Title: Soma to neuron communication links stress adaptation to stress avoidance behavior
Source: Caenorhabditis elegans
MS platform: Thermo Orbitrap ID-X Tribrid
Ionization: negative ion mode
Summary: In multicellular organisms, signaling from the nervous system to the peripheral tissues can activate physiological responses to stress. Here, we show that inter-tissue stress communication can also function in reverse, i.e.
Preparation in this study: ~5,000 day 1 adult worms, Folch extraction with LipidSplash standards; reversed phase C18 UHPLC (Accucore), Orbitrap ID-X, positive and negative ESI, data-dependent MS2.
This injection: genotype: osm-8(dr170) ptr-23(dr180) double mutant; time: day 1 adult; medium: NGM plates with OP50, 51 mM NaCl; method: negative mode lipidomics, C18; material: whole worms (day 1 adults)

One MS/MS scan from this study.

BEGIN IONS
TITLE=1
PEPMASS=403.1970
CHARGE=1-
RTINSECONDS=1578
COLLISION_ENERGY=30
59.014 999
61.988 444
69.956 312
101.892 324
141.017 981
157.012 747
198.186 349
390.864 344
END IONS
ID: Tentative composition C19H31O9-. Another ion of the same compound would help confirm this. Much of the strong signal is not assigned to this ion. The spectrum may be mixed.
